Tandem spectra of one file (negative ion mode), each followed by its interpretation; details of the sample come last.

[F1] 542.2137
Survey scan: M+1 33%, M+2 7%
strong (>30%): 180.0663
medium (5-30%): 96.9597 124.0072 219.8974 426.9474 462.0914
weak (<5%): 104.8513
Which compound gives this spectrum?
Ranked ion formulas (unconfirmed): C28H36N3O4S2-, score 0.41. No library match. tR 1.0 min. Energy setting: 30.

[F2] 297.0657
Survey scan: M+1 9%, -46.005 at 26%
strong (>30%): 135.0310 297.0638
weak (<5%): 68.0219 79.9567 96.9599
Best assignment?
Tentative composition C11H13N4O4S-. tR 3.2 min. Energy setting: 30.
Assigned peaks: 297.0638: precursor | 135.0310: C5H3N4O-

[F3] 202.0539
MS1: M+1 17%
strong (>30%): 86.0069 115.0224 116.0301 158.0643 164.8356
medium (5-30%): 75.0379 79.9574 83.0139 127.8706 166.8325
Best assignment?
Neutral losses: CO2 to 158.0643. Formula: undetermined. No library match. tR 3.0 min. Energy setting: 30.

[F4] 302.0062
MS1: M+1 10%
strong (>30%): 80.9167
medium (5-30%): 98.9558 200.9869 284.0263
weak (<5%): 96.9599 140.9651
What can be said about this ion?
Likely inorganic or metal-containing ion. tR 0.7 min. Energy setting: 30.

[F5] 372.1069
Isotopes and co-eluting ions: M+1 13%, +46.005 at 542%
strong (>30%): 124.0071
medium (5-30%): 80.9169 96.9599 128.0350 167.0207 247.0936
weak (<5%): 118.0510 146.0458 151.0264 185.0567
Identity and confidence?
Formula: undetermined. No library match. tR 0.7 min. Energy setting: 30.

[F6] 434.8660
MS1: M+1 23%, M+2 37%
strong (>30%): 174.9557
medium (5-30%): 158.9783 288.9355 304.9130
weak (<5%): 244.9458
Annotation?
Likely inorganic or metal-containing ion. tR 0.5 min. Energy setting: 30.

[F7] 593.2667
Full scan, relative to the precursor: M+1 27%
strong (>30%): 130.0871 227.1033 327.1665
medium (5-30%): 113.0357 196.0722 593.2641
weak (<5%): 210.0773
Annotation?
Ranked ion formulas (unconfirmed): C24H41N4O13-, score 0.87. Assuming C24H41N4O13-: fragment formulas: 327.1665 C14H23N4O5-, 227.1033 C10H15N2O4-, 210.0773 C10H12NO4-, 196.0722 C8H10N3O3-, 130.0871 C6H12NO2-, 113.0357 C4H5N2O2-. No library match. tR 2.8 min. Energy setting: 30.

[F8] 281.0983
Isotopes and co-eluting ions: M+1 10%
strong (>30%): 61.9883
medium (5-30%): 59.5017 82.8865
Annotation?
The ion is C9H17N2O8-. A better scan would help confirm this. tR 2.3 min. Energy setting: 30.

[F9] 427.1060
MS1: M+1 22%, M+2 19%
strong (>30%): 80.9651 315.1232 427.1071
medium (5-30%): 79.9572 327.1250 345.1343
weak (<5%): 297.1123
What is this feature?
Ranked ion formulas (unconfirmed): C19H23O9S-, score 0.72. Top candidate: [M-H]- of C19H24O9S. Assuming C19H23O9S-: main product ions: 345.1343 C19H21O6-, 315.1232 C18H19O5-, 80.9651 HO3S-. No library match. tR 3.1 min. Energy setting: 30.

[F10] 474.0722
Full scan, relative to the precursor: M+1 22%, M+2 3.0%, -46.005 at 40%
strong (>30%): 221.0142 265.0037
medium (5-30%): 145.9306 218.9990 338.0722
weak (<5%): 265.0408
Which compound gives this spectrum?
Ranked ion formulas (unconfirmed): C14H20NO17-, score 0.88. Assuming C14H20NO17-: main product ions: 338.0722 C11H16NO11-, 265.0037 C4H9O13-, 221.0142 C3H9O11-, 218.9990 C3H7O11-. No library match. tR 1.8 min. Energy setting: 30.

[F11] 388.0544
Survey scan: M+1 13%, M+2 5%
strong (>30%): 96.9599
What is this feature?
Likely inorganic or metal-containing ion. tR 0.9 min. Energy setting: 30.

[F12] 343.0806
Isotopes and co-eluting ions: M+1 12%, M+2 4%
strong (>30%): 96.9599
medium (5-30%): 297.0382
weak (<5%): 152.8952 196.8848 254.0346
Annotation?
Ranked ion formulas (unconfirmed): C10H19N2O9S-, score 0.09. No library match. tR 1.5 min. Energy setting: 30.

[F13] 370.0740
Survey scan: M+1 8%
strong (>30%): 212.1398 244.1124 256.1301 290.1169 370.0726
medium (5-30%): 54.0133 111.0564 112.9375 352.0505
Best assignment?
Neutral losses: SO3 to 290.1169. Ranked ion formulas (unconfirmed): C11H20N3O7S2-, score 0.42. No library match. tR 3.0 min. Energy setting: 30.

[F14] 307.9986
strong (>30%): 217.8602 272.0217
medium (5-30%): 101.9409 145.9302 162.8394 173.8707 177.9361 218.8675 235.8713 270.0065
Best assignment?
Likely inorganic or metal-containing ion. The spectrum may be mixed. tR 2.3 min. Energy setting: 30.

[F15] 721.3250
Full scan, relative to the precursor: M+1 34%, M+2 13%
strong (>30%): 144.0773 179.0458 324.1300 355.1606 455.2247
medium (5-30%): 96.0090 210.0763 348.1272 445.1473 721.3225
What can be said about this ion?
Formula: undetermined. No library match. tR 3.0 min. Energy setting: 30.

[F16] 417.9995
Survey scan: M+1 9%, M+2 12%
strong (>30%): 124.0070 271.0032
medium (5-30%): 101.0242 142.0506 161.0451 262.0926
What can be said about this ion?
Formula: undetermined. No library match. tR 0.6 min. Energy setting: 30.

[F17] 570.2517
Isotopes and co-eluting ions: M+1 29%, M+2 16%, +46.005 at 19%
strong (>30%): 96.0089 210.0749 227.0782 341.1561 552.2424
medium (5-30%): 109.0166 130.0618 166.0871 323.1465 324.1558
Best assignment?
Formula: undetermined. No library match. tR 3.2 min. Energy setting: 30.

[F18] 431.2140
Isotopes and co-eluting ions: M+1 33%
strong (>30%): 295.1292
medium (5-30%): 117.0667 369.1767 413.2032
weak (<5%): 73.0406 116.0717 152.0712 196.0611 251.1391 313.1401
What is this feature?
Tentative composition C18H31N4O8-. tR 3.2 min. Energy setting: 30.
Assigned peaks: 413.2032: C18H29N4O7- (loss of H2O) | 369.1767: C16H25N4O6- (loss of C2H6O2) | 313.1401: C14H21N2O6- | 295.1292: C14H19N2O5- | 251.1391: C13H19N2O3- | 196.0611: C9H10NO4- | 117.0667: C4H9N2O2- | 116.0717: C5H10NO2-

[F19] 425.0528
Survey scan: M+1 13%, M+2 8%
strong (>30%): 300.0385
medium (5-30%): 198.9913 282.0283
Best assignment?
Ranked ion formulas (unconfirmed): C12H18N4O9PS-, score 0.71; C10H21N2O12S2-, score 0.09. Top candidate: [M-H]- of C12H19N4O9PS. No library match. tR 0.7 min. Energy setting: 30.

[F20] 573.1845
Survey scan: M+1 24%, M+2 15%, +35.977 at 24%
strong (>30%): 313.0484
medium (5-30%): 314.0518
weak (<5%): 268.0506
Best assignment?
Ranked ion formulas (unconfirmed): C24H34N2O12P-, score 0.12. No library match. tR 3.2 min. Energy setting: 30.

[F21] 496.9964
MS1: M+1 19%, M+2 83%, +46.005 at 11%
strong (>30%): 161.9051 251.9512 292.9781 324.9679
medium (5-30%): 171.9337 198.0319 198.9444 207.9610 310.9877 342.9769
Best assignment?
Likely inorganic or metal-containing ion. tR 3.2 min. Energy setting: 30.

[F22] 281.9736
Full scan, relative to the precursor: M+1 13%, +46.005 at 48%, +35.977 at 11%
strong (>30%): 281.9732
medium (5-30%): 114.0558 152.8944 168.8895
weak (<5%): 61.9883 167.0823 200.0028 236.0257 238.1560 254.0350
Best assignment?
Formula: undetermined. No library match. tR 1.2 min. Energy setting: 30.

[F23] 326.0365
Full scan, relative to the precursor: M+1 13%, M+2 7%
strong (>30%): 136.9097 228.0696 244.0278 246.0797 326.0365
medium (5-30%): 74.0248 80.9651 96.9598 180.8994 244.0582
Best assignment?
Ion C10H16NO7S2-, likely [M-H]- of C10H17NO7S2; structure open. tR 2.9 min. Energy setting: 30.
Assigned peaks: 326.0365: precursor | 246.0797: C10H16NO4S- (loss of SO3) | 244.0582: C10H12O7-• | 244.0278: C9H10NO5S- (loss of CH6O2S) | 228.0696: C10H14NO3S- (loss of H2O4S) | 96.9598: HO4S- | 80.9651: HO3S- | 74.0248: C2H4NO2-

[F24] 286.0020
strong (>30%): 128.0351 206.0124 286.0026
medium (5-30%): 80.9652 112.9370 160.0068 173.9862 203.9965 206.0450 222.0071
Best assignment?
Ion C10H8NO7S-, likely [M-H]- of C10H9NO7S; structure open. The spectrum may be mixed. tR 1.4 min. Energy setting: 30.

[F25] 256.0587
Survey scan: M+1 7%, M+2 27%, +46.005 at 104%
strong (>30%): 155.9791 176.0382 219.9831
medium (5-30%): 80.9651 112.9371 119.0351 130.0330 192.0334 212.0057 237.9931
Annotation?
Tentative composition C8H15ClNO6-. This spectrum alone may not be enough to confirm it. Much of the strong signal is not assigned to this ion. tR 1.1 min. Energy setting: 30.

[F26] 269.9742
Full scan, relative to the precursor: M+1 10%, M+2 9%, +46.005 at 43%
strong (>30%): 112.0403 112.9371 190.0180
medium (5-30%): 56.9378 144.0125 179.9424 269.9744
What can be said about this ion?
Neutral losses: SO3 to 190.0180. Ranked ion formulas (unconfirmed): C6H8NO7S2-, score 0.78. Top candidate: [M-H]- of C6H9NO7S2. Assuming C6H8NO7S2-: fragment formulas: 190.0180 C6H8NO4S-, 179.9424 C3H2NO4S2-, 144.0125 C5H6NO2S-, 112.9371 HO3S2-, 112.0403 C5H6NO2-. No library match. tR 1.3 min. Energy setting: 30.

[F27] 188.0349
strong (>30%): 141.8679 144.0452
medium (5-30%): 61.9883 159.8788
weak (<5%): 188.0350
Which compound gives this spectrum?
Ion C10H6NO3-, likely [M-H]- of C10H7NO3; structure open. A better scan would help confirm this. The spectrum may be mixed. tR 3.2 min. Energy setting: 30.
Candidates for C10H7NO3 [M-H]-, with the chance of each: Kynurenic acid, O=C(O)c1cc(=O)c2ccccc2[nH]1 (0.15) | alpha-cyano-4-hydroxycinnamic acid, N#CC(=Cc1ccc(O)cc1)C(=O)O (0.06) | 2-cyano-3-(3-hydroxyphenyl)-2-propenoic acid, N#CC(=Cc1cccc(O)c1)C(=O)O (0.03) | something else (0.76)
Assigned peaks: 188.0350: precursor | 144.0452: C9H6NO- (loss of CO2)

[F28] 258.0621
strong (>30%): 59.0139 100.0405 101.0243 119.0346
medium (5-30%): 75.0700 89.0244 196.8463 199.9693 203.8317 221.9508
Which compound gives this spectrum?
Ranked ion formulas (unconfirmed): C10H12NO7-, score 0.45. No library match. tR 0.7 min. Energy setting: 30.

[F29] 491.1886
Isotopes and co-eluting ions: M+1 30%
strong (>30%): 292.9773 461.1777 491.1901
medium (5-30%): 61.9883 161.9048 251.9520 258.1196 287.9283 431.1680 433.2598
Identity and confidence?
Neutral losses: CH2O to 461.1777, C2H4O2 to 431.1680. Formula: undetermined. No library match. tR 3.1 min. Energy setting: 30.

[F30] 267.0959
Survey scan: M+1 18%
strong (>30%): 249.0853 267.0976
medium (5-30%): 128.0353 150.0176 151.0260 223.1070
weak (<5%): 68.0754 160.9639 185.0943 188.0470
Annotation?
Neutral losses: H2O to 249.0853, CO2 to 223.1070. Formula: undetermined. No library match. tR 1.5 min. Energy setting: 30.

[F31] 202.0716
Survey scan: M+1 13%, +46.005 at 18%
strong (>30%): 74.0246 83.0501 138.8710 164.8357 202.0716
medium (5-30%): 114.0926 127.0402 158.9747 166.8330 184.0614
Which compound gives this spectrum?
Likely Adipoylglycine, O=C(O)CCCCC(=O)NCC(=O)O (C8H13NO5, [M-H]-). tR 1.6 min. Energy setting: 30.
Candidates for C8H13NO5 [M-H]-, with the chance of each: Adipoylglycine, O=C(O)CCCCC(=O)NCC(=O)O (0.76) | something else (0.24)
Assigned peaks: 202.0716: precursor | 184.0614: C8H10NO4- (loss of H2O) | 127.0402: C6H7O3- (loss of C2H5NO2) | 114.0926: C6H12NO- (loss of C2O4) | 83.0501: C5H7O- | 74.0246: C2H4NO2- glycinate

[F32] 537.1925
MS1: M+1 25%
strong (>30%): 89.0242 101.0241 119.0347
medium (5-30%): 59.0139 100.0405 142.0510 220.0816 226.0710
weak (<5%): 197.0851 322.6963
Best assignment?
Tentative composition C21H33N2O14-. tR 1.3 min. Energy setting: 30.
Assigned peaks: 226.0710: C10H12NO5- | 220.0816: C8H14NO6- | 142.0510: C6H8NO3- | 119.0347: C4H7O4- | 101.0241: C4H5O3- | 100.0405: C4H6NO2- | 89.0242: C3H5O3- | 59.0139: C2H3O2-

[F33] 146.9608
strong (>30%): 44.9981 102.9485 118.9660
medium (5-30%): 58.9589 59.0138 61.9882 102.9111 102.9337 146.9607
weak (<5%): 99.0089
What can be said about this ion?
Likely inorganic or metal-containing ion. tR 0.5 min. Energy setting: 30.

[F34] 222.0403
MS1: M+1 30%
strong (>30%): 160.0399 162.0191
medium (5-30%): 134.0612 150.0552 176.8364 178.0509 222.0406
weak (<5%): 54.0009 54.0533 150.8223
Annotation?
Neutral losses: CO2 to 178.0509, C2H4O2 to 162.0191. Formula: undetermined. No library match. tR 1.6 min. Energy setting: 30.

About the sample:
Sample origin: Mus musculus
Instrument: Thermo Orbitrap Exploris 120
Dose: 12 mg/kg
Extract: 80% methanol-water
Strain: C57BL/6J
Treatment: sodium fluoride (gavage)
Material: ileal contents
Time: 8 weeks
Project: High fluoride exposure disrupts the intestinal microbiota and induces intestinal barrier damage
